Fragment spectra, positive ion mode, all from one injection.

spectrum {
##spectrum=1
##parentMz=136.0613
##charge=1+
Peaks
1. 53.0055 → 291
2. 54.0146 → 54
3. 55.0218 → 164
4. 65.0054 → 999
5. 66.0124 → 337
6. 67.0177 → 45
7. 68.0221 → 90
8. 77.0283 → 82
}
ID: Best ion formula, uncertain: C5H6N5+. This scan alone may not settle the call. Much of the strong signal is not assigned to this ion. Retention 1.2 min.

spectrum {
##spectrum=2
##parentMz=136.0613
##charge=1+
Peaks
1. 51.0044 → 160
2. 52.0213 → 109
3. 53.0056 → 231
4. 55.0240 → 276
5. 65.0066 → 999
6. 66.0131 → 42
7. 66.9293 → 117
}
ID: Best ion formula, uncertain: C5H6N5+. This scan alone may not settle the call. Much of the strong signal is not assigned to this ion. Retention 1.2 min.

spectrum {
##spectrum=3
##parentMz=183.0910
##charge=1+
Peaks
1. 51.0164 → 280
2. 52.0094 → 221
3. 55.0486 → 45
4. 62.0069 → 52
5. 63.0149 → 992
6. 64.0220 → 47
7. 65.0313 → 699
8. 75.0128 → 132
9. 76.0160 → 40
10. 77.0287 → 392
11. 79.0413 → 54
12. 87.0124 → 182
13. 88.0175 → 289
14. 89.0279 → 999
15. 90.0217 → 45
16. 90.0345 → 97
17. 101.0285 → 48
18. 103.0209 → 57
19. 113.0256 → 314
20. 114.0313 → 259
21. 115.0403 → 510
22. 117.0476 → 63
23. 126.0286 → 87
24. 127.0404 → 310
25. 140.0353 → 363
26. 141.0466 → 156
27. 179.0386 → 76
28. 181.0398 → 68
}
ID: Best ion formula, uncertain: C12H11N2+. This scan alone may not settle the call. Much of the strong signal is not assigned to this ion. Retention 1.2 min.

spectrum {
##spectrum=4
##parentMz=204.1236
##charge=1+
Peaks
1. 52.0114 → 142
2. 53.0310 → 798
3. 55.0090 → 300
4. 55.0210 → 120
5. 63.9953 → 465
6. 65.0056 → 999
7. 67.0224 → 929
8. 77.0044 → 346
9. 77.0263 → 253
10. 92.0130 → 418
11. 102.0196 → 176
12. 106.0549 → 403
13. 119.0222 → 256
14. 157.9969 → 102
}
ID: Composition C10H14N5+; not identified further. This scan alone may not settle the call. Much of the strong signal is not assigned to this ion. Retention 1.2 min.

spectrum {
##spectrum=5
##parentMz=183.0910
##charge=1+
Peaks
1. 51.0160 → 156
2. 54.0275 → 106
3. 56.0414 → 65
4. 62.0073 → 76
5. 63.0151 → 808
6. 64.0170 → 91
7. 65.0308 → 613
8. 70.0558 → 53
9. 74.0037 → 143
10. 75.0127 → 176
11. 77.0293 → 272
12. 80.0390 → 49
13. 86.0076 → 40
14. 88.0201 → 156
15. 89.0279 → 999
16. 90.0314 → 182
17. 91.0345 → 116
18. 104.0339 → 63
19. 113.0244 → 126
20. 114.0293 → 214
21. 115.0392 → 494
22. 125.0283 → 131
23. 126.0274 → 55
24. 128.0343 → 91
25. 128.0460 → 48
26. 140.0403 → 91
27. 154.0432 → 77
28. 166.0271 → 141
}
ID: Best ion formula, uncertain: C12H11N2+. This scan alone may not settle the call. Much of the strong signal is not assigned to this ion. Retention 1.2 min.

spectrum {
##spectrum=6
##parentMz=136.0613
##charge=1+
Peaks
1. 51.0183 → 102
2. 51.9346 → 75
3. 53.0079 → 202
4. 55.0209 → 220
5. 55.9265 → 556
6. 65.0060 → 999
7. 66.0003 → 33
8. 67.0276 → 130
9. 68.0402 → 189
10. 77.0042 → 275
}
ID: Best ion formula, uncertain: C5H6N5+. Much of the strong signal is not assigned to this ion. Retention 1.2 min.

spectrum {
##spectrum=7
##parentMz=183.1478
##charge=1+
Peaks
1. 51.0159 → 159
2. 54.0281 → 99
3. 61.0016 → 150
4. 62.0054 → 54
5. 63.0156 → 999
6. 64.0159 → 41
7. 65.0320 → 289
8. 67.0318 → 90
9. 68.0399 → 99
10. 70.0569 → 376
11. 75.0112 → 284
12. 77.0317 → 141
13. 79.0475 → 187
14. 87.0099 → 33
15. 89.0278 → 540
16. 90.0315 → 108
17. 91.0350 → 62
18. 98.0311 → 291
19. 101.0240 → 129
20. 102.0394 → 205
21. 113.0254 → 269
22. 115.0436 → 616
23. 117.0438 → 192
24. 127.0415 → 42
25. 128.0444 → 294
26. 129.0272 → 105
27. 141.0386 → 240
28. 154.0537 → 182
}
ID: Best ion formula, uncertain: C10H19N2O+. This scan alone may not settle the call. Much of the strong signal is not assigned to this ion. Retention 1.2 min.

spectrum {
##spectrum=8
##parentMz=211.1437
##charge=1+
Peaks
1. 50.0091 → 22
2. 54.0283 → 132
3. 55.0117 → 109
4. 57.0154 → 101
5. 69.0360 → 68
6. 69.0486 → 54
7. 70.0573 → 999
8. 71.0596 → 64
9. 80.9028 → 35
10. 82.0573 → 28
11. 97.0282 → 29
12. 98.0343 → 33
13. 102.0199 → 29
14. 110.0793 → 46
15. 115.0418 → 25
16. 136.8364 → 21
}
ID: Best ion formula, uncertain: C11H19N2O2+. This scan alone may not settle the call. Much of the strong signal is not assigned to this ion. Retention 1.2 min.

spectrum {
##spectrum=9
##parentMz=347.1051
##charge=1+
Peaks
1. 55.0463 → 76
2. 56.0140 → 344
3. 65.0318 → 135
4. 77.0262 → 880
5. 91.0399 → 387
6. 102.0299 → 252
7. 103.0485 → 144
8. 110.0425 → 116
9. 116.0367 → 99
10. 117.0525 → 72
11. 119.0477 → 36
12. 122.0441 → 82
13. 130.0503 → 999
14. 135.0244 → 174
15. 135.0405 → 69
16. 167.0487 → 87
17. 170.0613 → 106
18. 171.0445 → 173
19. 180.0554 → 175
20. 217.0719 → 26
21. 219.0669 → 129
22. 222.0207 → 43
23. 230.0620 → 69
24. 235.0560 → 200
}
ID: Candidate ion formulas, none certain: C17H19N2O4S+ 0.64. If right, neutral C17H18N2O4S, [M+H]+. If C17H19N2O4S+: fragments: 235.0560 C16H11S+, 230.0620 C13H12NOS+, 222.0207 C10H8NO3S+, 219.0669 C9H15O4S+, 170.0613 C8H12NOS+, 135.0405 C3H7N2O4+, 135.0244 C8H7S+, 130.0503 C5H8NO3+, 122.0441 C3H8NO4+, 103.0485 C3H7N2O2+, 91.0399 C3H7O3+, 56.0140 C2H2NO+. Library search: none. Retention 1.3 min.

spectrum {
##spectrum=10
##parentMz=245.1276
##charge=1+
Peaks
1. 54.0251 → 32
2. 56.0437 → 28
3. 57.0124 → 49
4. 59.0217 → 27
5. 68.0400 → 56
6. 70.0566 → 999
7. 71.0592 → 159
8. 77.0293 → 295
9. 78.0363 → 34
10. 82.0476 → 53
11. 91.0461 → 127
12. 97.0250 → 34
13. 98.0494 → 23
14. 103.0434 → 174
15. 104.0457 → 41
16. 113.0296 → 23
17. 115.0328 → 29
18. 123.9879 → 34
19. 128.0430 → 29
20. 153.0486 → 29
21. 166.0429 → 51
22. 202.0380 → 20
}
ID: Best ion formula, uncertain: C14H17N2O2+. This scan alone may not settle the call. Much of the strong signal is not assigned to this ion. Retention 1.3 min.

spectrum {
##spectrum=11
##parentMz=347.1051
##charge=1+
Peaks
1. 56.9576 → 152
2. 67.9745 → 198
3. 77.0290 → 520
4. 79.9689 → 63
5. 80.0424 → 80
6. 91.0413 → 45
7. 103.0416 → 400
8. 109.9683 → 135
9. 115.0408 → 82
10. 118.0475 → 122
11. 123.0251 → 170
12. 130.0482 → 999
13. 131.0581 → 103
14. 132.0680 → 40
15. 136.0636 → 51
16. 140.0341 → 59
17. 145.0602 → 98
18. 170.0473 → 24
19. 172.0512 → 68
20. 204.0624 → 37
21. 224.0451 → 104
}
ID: Candidate ion formulas, none certain: C17H19N2O4S+ 0.29. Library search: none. Retention 1.3 min.

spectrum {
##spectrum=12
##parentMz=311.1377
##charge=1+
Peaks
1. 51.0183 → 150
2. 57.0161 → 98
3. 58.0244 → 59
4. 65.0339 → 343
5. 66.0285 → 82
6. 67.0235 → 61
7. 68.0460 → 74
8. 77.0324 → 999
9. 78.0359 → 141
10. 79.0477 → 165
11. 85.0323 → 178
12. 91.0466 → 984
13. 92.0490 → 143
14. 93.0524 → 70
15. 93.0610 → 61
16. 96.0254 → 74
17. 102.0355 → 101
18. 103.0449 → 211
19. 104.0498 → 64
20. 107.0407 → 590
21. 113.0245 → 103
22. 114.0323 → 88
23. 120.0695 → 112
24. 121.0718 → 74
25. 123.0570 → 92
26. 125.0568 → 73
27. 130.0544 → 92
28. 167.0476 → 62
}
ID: Composition C18H19N2O3+; not identified further. This scan alone may not settle the call. Much of the strong signal is not assigned to this ion. Retention 1.3 min.

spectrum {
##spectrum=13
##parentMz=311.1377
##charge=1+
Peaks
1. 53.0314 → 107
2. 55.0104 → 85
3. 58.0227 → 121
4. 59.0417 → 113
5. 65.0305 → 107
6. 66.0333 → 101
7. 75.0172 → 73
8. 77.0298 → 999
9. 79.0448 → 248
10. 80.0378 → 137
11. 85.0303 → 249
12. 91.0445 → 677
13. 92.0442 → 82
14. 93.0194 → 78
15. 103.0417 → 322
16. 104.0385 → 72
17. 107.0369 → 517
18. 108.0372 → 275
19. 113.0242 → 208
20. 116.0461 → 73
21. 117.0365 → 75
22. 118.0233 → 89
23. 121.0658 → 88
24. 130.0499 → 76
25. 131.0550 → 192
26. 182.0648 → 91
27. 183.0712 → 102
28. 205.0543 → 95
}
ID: Composition C18H19N2O3+; not identified further. This scan alone may not settle the call. Much of the strong signal is not assigned to this ion. Retention 1.3 min.

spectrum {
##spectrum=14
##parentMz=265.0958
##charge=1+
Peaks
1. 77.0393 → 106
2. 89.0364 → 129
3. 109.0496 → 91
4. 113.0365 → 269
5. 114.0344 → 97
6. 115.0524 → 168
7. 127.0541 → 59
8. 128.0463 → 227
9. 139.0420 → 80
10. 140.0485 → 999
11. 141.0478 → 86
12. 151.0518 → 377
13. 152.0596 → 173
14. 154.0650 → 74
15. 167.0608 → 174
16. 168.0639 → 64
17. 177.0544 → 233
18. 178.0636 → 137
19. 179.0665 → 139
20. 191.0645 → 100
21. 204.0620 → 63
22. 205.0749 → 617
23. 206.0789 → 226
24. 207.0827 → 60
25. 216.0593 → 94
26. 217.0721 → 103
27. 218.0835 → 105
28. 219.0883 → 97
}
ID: Ion C16H13N2O2+, likely [M+H]+ of C16H12N2O2; structure open. This scan alone may not settle the call. Estimated probability 0.86. Retention 1.3 min.
Peak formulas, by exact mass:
  m/z 77.0393 C6H5+
  m/z 115.0524 C9H7+
  m/z 127.0541 C10H7+
  m/z 140.0485 C10H6N+
  m/z 154.0650 C11H8N+
  m/z 167.0608 C11H7N2+ (C5H6O2 lost)
  m/z 178.0636 C13H8N+ (C3H5NO2 lost)
  m/z 205.0749 C14H9N2+ (C2H4O2 lost)

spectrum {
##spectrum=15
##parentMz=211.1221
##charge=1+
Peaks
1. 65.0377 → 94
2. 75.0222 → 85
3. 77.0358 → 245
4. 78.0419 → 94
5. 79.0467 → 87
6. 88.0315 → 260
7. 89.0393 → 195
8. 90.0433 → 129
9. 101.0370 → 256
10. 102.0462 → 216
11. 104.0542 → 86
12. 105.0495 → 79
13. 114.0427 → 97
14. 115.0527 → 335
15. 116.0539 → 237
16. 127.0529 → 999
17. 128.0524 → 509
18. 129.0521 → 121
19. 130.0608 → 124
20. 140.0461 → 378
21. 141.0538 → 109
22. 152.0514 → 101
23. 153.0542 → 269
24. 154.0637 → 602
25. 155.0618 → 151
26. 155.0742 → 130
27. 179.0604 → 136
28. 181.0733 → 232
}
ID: Composition C14H15N2+; not identified further. This scan alone may not settle the call. Retention 1.4 min.

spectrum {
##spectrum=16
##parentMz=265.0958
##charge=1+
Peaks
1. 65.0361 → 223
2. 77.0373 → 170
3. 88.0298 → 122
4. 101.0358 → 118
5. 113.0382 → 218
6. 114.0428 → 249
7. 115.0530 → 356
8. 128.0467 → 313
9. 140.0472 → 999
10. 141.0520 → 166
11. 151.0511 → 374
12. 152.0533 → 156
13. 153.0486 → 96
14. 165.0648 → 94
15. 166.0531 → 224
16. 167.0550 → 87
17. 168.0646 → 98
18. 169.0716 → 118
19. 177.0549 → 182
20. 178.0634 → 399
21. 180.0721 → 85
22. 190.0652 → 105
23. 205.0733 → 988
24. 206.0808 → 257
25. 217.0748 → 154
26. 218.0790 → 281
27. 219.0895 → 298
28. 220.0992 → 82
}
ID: Ion C16H13N2O2+, likely [M+H]+ of C16H12N2O2; structure open. Estimated probability 0.95. Retention 1.4 min.
Ranked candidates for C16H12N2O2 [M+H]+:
  Perlolyrine, OCc1ccc(-c2nccc3c2[nH]c2ccccc23)o1: 0.21
  2-(1H-indolizino[8,7-b]indol-2-yl)acetic acid, O=C(O)CC1=Cn2ccc3c4ccccc4nc-3c2C1: 0.07
  [2-(9H-pyrido[3,4-b]indol-1-yl)furan-3-yl]methanol, OCc1ccoc1-c1nccc2c1[nH]c1ccccc12: 0.03
  other: 0.69
Peak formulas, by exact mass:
  m/z 77.0373 C6H5+
  m/z 101.0358 C3H5N2O2+
  m/z 113.0382 C9H5+
  m/z 115.0530 C9H7+
  m/z 151.0511 C7H7N2O2+
  m/z 165.0648 C8H9N2O2+
  m/z 178.0634 C13H8N+ (C3H5NO2 lost)
  m/z 190.0652 C14H8N+ (C2H5NO2 lost)
  m/z 205.0733 C14H9N2+ (C2H4O2 lost)
  m/z 217.0748 C15H9N2+ (CH4O2 lost)
  m/z 219.0895 C15H11N2+ (CH2O2 lost)

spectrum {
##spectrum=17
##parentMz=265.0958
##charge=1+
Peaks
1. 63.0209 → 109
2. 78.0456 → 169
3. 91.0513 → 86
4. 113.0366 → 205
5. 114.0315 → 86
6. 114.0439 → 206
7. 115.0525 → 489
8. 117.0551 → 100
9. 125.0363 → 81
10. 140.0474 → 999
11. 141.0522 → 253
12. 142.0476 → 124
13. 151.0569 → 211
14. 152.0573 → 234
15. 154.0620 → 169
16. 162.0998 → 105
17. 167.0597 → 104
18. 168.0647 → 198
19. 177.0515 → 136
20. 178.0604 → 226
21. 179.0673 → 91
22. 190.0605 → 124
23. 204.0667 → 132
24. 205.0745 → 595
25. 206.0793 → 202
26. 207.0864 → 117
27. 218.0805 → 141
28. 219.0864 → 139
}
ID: Ion C16H13N2O2+, likely [M+H]+ of C16H12N2O2; structure open. This scan alone may not settle the call. Estimated probability 0.80. Retention 1.4 min.
Ranked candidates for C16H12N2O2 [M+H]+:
  Perlolyrine, OCc1ccc(-c2nccc3c2[nH]c2ccccc23)o1: 0.34
  other: 0.66
Peak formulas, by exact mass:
  m/z 113.0366 C9H5+
  m/z 115.0525 C9H7+
  m/z 140.0474 C10H6N+
  m/z 167.0597 C11H7N2+ (C5H6O2 lost)
  m/z 205.0745 C14H9N2+ (C2H4O2 lost)

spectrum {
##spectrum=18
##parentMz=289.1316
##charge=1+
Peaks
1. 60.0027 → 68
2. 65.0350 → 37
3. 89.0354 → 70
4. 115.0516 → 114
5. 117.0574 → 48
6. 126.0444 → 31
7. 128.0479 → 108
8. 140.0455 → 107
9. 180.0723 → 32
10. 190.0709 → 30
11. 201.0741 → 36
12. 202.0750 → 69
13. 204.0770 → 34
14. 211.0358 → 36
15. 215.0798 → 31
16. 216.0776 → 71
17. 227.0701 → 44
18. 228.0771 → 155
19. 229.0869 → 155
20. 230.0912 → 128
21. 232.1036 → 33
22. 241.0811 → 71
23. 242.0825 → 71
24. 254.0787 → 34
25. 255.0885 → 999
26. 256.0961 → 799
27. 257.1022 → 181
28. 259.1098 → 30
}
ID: Best ion formula, uncertain: C19H17N2O+. Estimated probability 0.57. Retention 1.4 min.
Peak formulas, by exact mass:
  m/z 128.0479 C9H6N+
  m/z 255.0885 C18H11N2+ (CH6O lost)

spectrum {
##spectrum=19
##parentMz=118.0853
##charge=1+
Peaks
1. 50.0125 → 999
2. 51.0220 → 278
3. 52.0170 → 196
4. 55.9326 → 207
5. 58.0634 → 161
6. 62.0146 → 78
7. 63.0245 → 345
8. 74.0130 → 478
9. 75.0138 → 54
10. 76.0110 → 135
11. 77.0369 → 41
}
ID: Composition C5H12NO2+; not identified further. This scan alone may not settle the call. Much of the strong signal is not assigned to this ion. Retention 1.4 min.

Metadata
Source: Antarctic bacteria
Mass spectrometer: Agilent QTOF
Medium: ISP2
Project: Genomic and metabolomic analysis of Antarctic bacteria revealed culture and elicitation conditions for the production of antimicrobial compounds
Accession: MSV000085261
